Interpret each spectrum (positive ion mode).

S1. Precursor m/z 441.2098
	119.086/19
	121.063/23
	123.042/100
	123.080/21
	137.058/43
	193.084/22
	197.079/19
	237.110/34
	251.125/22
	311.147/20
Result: C20H34NaO9+; most likely C20H34O9 as [M+Na]+. No structure assigned. (p = 0.77). It comes off at 9.5 min.
Peak assignments: m/z 119.086 C9H11+; m/z 121.063 C6H10NaO+; m/z 123.042 C5H8NaO2+; m/z 137.058 C6H10NaO2+; m/z 193.084 C9H14NaO3+; m/z 197.079 C8H14NaO4+; m/z 237.110 C11H18NaO4+; m/z 251.125 C12H20NaO4+; m/z 311.147 C14H24NaO6+

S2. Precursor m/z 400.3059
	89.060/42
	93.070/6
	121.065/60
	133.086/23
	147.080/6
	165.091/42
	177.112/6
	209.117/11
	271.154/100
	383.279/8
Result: Likely Triton X-45(n=4), CC(C)(C)CC(C)(C)c1ccc(OCCOCCOCCOCCO)cc1 (C22H38O5, [M+NH4]+). Class: Benzene and substituted derivatives. (p = 0.79). It comes off at 10.4 min.
Chance of each structure for C22H38O5 [M+NH4]+: Triton X-45(n=4), CC(C)(C)CC(C)(C)c1ccc(OCCOCCOCCOCCO)cc1 (79%); not listed (21%)
Peak assignments: m/z 93.070 C7H9+; m/z 121.065 C8H9O+; m/z 147.080 C10H11O+; m/z 165.091 C10H13O2+; m/z 209.117 C12H17O3+; m/z 271.154 C14H23O5+ (piece *c1ccc(OCCOCCOCCOCCO)cc1); m/z 383.279 C22H39O5+ loss of NH3

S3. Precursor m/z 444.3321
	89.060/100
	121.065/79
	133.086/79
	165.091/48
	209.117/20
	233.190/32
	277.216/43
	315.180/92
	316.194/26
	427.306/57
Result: Likely CC(C)(C)CC(C)(C)c1ccc(OCCOCCOCCOCCOCCO)cc1 (C24H42O6, [M+NH4]+). (p = 0.76). It comes off at 10.5 min.
Chance of each structure for C24H42O6 [M+NH4]+: CC(C)(C)CC(C)(C)c1ccc(OCCOCCOCCOCCOCCO)cc1 (76%); not listed (24%)
Peak assignments: m/z 121.065 C8H9O+; m/z 165.091 C10H13O2+; m/z 209.117 C12H17O3+; m/z 233.190 C16H25O+ (piece *CCOc1ccc(C(C)(C)CC(C)(C)C)cc1); m/z 315.180 C16H27O6+ (piece *c1ccc(OCCOCCOCCOCCOCCO)cc1); m/z 427.306 C24H43O6+ loss of NH3

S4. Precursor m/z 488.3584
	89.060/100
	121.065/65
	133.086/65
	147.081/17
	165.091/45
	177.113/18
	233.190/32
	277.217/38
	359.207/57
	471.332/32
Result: Likely CC(C)(C)CC(C)(C)c1ccc(OCCOCCOCCOCCOCCOCCO)cc1 (C26H46O7, [M+NH4]+). (p = 0.78). It comes off at 10.4 min.
Chance of each structure for C26H46O7 [M+NH4]+: CC(C)(C)CC(C)(C)c1ccc(OCCOCCOCCOCCOCCOCCO)cc1 (78%); not listed (22%)
Peak assignments: m/z 121.065 C8H9O+; m/z 147.081 C10H11O+; m/z 165.091 C10H13O2+; m/z 233.190 C16H25O+ (piece *CCOc1ccc(C(C)(C)CC(C)(C)C)cc1); m/z 359.207 C18H31O7+ (piece *c1ccc(OCCOCCOCCOCCOCCOCCO)cc1); m/z 471.332 C26H47O7+ loss of NH3

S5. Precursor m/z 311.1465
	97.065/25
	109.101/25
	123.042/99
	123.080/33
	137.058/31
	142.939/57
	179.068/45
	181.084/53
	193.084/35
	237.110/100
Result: Fragments with one fitting formula: 109.101 C8H13+, 97.065 C6H9O+. It comes off at 10.1 min.

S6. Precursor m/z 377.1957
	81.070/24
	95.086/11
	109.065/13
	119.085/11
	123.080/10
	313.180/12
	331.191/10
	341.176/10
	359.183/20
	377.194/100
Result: Mass differences fit 2 H2O to 341.176, CH2O2 to 331.191, CH2O2 + H2O to 313.180. Fragments with one fitting formula: 119.085 C9H11+, 109.065 C7H9O+, 95.086 C7H11+, 81.070 C6H9+. It comes off at 8.1 min.

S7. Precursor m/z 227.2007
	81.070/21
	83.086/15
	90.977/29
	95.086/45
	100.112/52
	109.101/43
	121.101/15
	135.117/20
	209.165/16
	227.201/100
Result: C14H27O2+; most likely C14H26O2 as [M+H]+. No structure assigned. (p = 0.96). It comes off at 10.0 min.
Peak assignments: m/z 81.070 C6H9+; m/z 83.086 C6H11+; m/z 95.086 C7H11+; m/z 109.101 C8H13+; m/z 121.101 C9H13+; m/z 227.201 C14H27O2+ (precursor)

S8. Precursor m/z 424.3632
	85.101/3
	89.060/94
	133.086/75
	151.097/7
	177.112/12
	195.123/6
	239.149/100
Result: Likely Laureth-5, CCCCCCCCCCCCOCCOCCOCCOCCOCCO or a close isomer (C22H46O6, [M+NH4]+). Class: Organooxygen compounds. (p = 0.78). It comes off at 10.6 min.
Chance of each structure for C22H46O6 [M+NH4]+: Laureth-5, CCCCCCCCCCCCOCCOCCOCCOCCOCCO (49%); CCCCCCCCCCC(C)OCCOCCOCCOCCOCCO (17%); CCCCCCCCCC(CC)OCCOCCOCCOCCOCCO (9%); CCCCCCCC(CCCC)OCCOCCOCCOCCOCCO (4%); not listed (21%)
Peak assignments: m/z 151.097 C6H15O4+; m/z 195.123 C8H19O5+; m/z 239.149 C10H23O6+

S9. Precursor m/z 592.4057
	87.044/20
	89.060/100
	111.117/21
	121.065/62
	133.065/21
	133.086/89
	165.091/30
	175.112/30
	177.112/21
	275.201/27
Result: [M+NH4]+ of C30H54O10; a weak lead is CCCCCCc1ccc(OCCOCCOCCOCCOCCOCCOCCOCCOCCO)cc1 or something close to it. (p = 0.50). It comes off at 8.7 min.
Peak assignments: m/z 87.044 C4H7O2+; m/z 89.060 C4H9O2+; m/z 111.117 C8H15+; m/z 121.065 C8H9O+; m/z 133.065 C9H9O+; m/z 133.086 C6H13O3+; m/z 165.091 C10H13O2+; m/z 175.112 C12H15O+; m/z 177.112 C8H17O4+; m/z 275.201 C18H27O2+

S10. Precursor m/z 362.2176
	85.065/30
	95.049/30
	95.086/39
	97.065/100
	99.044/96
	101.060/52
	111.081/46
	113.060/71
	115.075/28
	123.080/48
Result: C17H32NO7+; most likely C17H28O7 as [M+NH4]+. No structure assigned. (p = 0.83). It comes off at 9.3 min.
Peak assignments: m/z 85.065 C5H9O+; m/z 95.049 C6H7O+; m/z 95.086 C7H11+; m/z 97.065 C6H9O+; m/z 99.044 C5H7O2+; m/z 101.060 C5H9O2+; m/z 111.081 C7H11O+; m/z 113.060 C6H9O2+; m/z 115.075 C6H11O2+

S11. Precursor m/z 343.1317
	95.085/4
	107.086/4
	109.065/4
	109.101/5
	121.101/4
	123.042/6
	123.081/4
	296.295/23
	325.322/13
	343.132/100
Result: Fragments with one fitting formula: 121.101 C9H13+, 109.101 C8H13+, 109.065 C7H9O+, 107.086 C8H11+, 95.085 C7H11+. It comes off at 10.0 min.

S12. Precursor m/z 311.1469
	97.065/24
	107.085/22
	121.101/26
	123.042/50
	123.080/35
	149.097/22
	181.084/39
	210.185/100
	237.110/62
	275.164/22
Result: Tentative composition C14H24NaO6+. (p = 0.56). It comes off at 9.1 min.
Peak assignments: m/z 97.065 C6H9O+; m/z 107.085 C8H11+; m/z 121.101 C9H13+; m/z 123.042 C5H8NaO2+; m/z 149.097 C10H13O+; m/z 181.084 C8H14NaO3+; m/z 237.110 C11H18NaO4+ loss of C3H6O2

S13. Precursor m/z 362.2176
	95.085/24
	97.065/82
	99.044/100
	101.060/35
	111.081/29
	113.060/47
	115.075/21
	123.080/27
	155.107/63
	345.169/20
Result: C17H32NO7+; most likely C17H28O7 as [M+NH4]+. No structure assigned. (p = 0.87). It comes off at 9.2 min.
Peak assignments: m/z 95.085 C7H11+; m/z 97.065 C6H9O+; m/z 99.044 C5H7O2+; m/z 101.060 C5H9O2+; m/z 111.081 C7H11O+; m/z 113.060 C6H9O2+; m/z 115.075 C6H11O2+; m/z 155.107 C9H15O2+

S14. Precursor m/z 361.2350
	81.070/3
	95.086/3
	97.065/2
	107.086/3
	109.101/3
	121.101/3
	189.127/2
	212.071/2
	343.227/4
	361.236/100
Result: Tentative composition C20H34NaO4+. A better scan would help confirm this. (p = 0.76). It comes off at 10.2 min.
Peak assignments: m/z 81.070 C6H9+; m/z 95.086 C7H11+; m/z 97.065 C6H9O+; m/z 107.086 C8H11+; m/z 109.101 C8H13+; m/z 121.101 C9H13+; m/z 189.127 C13H17O+; m/z 361.236 C20H34NaO4+ (precursor)

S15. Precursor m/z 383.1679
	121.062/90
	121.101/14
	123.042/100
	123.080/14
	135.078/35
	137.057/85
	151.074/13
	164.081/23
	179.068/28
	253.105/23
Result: Fragments with one fitting formula: 121.101 C9H13+. Ranked ion formulas (unconfirmed): C17H28NaO8+ 0.31. It comes off at 9.8 min.

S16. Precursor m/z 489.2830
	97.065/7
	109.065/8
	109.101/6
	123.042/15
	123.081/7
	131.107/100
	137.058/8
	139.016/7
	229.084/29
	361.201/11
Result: Tentative composition C21H46O10P+. (p = 0.64). It comes off at 8.7 min.
Peak assignments: m/z 97.065 C6H9O+; m/z 109.065 C7H9O+; m/z 109.101 C8H13+; m/z 131.107 C7H15O2+; m/z 139.016 C3H8O4P+; m/z 229.084 C7H18O6P+

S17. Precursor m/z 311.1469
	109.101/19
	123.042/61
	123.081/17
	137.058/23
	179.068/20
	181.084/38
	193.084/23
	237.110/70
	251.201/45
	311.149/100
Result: Fragments with one fitting formula: 109.101 C8H13+. It comes off at 10.4 min.

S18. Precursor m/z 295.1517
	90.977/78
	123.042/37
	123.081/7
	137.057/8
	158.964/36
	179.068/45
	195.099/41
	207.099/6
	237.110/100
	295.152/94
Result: Tentative composition C14H24NaO5+. (p = 0.58). It comes off at 10.5 min.
Peak assignments: m/z 123.042 C5H8NaO2+; m/z 137.057 C6H10NaO2+; m/z 179.068 C8H12NaO3+; m/z 195.099 C9H16NaO3+; m/z 207.099 C10H16NaO3+ loss of C4H8O2; m/z 237.110 C11H18NaO4+ loss of C3H6O; m/z 295.152 C14H24NaO5+ (precursor)

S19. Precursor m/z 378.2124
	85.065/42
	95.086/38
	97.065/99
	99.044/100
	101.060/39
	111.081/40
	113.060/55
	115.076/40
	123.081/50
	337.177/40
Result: Tentative composition C17H32NO8+. (p = 0.59). It comes off at 10.1 min.
Peak assignments: m/z 85.065 C5H9O+; m/z 95.086 C7H11+; m/z 97.065 C6H9O+; m/z 99.044 C5H7O2+; m/z 101.060 C5H9O2+; m/z 111.081 C7H11O+; m/z 113.060 C6H9O2+; m/z 115.076 C6H11O2+

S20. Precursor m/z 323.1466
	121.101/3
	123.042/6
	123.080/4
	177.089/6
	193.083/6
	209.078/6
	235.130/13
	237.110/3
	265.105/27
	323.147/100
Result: C15H24NaO6+; most likely C15H24O6 as [M+Na]+. No structure assigned. (p = 0.86). It comes off at 10.5 min.
Peak assignments: m/z 121.101 C9H13+; m/z 123.042 C5H8NaO2+; m/z 177.089 C9H14NaO2+; m/z 193.083 C9H14NaO3+; m/z 209.078 C9H14NaO4+; m/z 235.130 C12H20NaO3+ loss of C3H4O3; m/z 237.110 C11H18NaO4+ loss of C4H6O2; m/z 265.105 C12H18NaO5+ loss of C3H6O; m/z 323.147 C15H24NaO6+ (precursor)

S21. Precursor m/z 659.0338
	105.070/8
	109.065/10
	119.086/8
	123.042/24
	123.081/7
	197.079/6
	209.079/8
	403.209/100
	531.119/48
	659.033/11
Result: Fragments with one fitting formula: 119.086 C9H11+, 109.065 C7H9O+, 105.070 C8H9+. It comes off at 9.6 min.

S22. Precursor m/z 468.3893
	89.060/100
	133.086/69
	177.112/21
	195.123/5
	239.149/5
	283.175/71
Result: C24H54NO7+; most likely C24H50O7 as [M+NH4]+. No structure assigned. Class: Organooxygen compounds. (p = 0.84). It comes off at 10.6 min.
Chance of each structure for C24H50O7 [M+NH4]+: Hexaethylene glycol monododecyl ether, CCCCCCCCCCCCOCCOCCOCCOCCOCCOCCO (38%); CCCCCCCCCCC(C)OCCOCCOCCOCCOCCOCCO (in silico) (5%); not listed (57%)
Peak assignments: m/z 195.123 C8H19O5+; m/z 239.149 C10H23O6+; m/z 283.175 C12H27O7+

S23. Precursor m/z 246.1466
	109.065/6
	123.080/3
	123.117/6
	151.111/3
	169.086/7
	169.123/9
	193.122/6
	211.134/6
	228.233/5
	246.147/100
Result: Tentative composition C13H21NNaO2+. (p = 0.75). It comes off at 8.2 min.
Peak assignments: m/z 109.065 C7H9O+; m/z 123.117 C9H15+; m/z 151.111 C10H15O+ loss of C3H6NNaO; m/z 169.123 C10H17O2+ loss of C3H4NNa; m/z 193.122 C12H17O2+ loss of CH4NNa; m/z 246.147 C13H21NNaO2+ (precursor)

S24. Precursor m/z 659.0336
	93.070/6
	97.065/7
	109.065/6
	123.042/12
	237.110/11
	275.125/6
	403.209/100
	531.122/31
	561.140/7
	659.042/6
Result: Fragments with one fitting formula: 109.065 C7H9O+, 97.065 C6H9O+, 93.070 C7H9+. It comes off at 9.8 min.

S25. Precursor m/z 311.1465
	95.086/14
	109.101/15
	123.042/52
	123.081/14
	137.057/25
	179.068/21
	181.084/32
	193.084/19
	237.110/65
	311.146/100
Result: C14H24NaO6+; most likely C14H24O6 as [M+Na]+. No structure assigned. (p = 0.83). It comes off at 10.5 min.
Peak assignments: m/z 95.086 C7H11+; m/z 109.101 C8H13+; m/z 123.042 C5H8NaO2+; m/z 137.057 C6H10NaO2+; m/z 179.068 C8H12NaO3+; m/z 181.084 C8H14NaO3+; m/z 193.084 C9H14NaO3+; m/z 237.110 C11H18NaO4+ loss of C3H6O2; m/z 311.146 C14H24NaO6+ (precursor)

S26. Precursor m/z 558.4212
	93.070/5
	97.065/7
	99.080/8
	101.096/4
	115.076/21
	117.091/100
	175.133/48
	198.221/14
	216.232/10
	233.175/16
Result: [M+NH4]+ of C27H56O10; best candidate, uncertain: PPG (9), CC(O)COC(C)COC(C)COC(C)COC(C)COC(C)COC(C)COC(C)COC(C)CO. (p = 0.65). It comes off at 8.5 min.
Chance of each structure for C27H56O10 [M+NH4]+: PPG (9), CC(O)COC(C)COC(C)COC(C)COC(C)COC(C)COC(C)COC(C)COC(C)CO (65%); not listed (35%)
Peak assignments: m/z 93.070 C7H9+; m/z 97.065 C6H9O+; m/z 99.080 C6H11O+; m/z 101.096 C6H13O+; m/z 115.076 C6H11O2+; m/z 117.091 C6H13O2+; m/z 175.133 C9H19O3+; m/z 198.221 C13H28N+; m/z 216.232 C13H30NO+; m/z 233.175 C12H25O4+

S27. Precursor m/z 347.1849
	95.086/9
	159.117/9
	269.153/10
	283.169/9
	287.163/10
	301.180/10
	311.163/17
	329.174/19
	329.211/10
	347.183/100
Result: Mass differences fit H2O to 329.174, 2 H2O to 311.163, CH2O2 to 301.180, C2H4O2 to 287.163. Fragments with one fitting formula: 159.117 C12H15+, 95.086 C7H11+. It comes off at 9.0 min.

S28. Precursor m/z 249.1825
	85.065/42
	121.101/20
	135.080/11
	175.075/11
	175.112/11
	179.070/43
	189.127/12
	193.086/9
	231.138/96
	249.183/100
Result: Tentative composition C14H26NaO2+. It comes off at 9.7 min.

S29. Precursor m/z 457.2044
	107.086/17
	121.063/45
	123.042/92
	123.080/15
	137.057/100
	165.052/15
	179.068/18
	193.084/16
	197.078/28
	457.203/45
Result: C20H34NaO10+; most likely C20H34O10 as [M+Na]+. No structure assigned. (p = 0.86). It comes off at 9.7 min.
Peak assignments: m/z 107.086 C8H11+; m/z 121.063 C6H10NaO+; m/z 123.042 C5H8NaO2+; m/z 137.057 C6H10NaO2+; m/z 165.052 C7H10NaO3+; m/z 179.068 C8H12NaO3+; m/z 193.084 C9H14NaO3+; m/z 197.078 C8H14NaO4+; m/z 457.203 C20H34NaO10+ (precursor)

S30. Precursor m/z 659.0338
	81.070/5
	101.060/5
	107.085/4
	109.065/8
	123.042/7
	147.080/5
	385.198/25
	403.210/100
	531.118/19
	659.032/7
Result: Fragments with one fitting formula: 109.065 C7H9O+, 101.060 C5H9O2+. It comes off at 9.2 min.

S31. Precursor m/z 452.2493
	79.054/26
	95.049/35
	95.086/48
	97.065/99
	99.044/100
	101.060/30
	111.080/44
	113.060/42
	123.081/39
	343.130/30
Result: C20H38NO10+; most likely C20H34O10 as [M+NH4]+. No structure assigned. (p = 0.73). It comes off at 9.8 min.
Peak assignments: m/z 79.054 C6H7+; m/z 95.049 C6H7O+; m/z 95.086 C7H11+; m/z 97.065 C6H9O+; m/z 99.044 C5H7O2+; m/z 101.060 C5H9O2+; m/z 111.080 C7H11O+; m/z 113.060 C6H9O2+

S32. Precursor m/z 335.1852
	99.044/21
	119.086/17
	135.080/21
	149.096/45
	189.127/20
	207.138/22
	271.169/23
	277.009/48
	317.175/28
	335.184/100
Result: The ion is C19H27O5+. (p = 1.00). It comes off at 8.2 min.
Peak assignments: m/z 99.044 C5H7O2+; m/z 119.086 C9H11+; m/z 135.080 C9H11O+; m/z 149.096 C10H13O+; m/z 189.127 C13H17O+; m/z 207.138 C13H19O2+; m/z 271.169 C18H23O2+ loss of CH2O2 + H2O; m/z 317.175 C19H25O4+ loss of H2O; m/z 335.184 C19H27O5+ (precursor)

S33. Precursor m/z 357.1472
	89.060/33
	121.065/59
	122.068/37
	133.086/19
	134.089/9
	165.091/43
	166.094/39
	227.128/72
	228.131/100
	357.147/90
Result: Fragments with one fitting formula: 165.091 C10H13O2+, 133.086 C6H13O3+, 121.065 C8H9O+, 89.060 C4H9O2+. It comes off at 10.5 min.

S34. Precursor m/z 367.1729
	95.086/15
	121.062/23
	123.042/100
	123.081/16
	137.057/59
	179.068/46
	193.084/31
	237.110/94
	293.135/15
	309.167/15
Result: Tentative composition C17H28NaO7+. (p = 0.76). It comes off at 10.5 min.
Peak assignments: m/z 95.086 C7H11+; m/z 121.062 C6H10NaO+; m/z 123.042 C5H8NaO2+; m/z 137.057 C6H10NaO2+; m/z 179.068 C8H12NaO3+; m/z 193.084 C9H14NaO3+; m/z 237.110 C11H18NaO4+; m/z 309.167 C15H26NaO5+ loss of C2H2O2

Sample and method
Source given for the study: environmental samples
Mass spectrometer: Q Exactive
Study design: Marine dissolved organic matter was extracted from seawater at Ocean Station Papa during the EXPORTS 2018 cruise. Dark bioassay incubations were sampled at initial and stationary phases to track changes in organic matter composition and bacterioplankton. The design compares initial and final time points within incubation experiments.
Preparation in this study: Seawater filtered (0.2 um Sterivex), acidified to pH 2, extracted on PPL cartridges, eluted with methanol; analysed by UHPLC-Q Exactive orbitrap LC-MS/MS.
Run details: material: seawater dissolved organic matter extract; setting: dark incubation experiment; extract: PPL solid-phase extraction, methanol eluate; time: initial
Project: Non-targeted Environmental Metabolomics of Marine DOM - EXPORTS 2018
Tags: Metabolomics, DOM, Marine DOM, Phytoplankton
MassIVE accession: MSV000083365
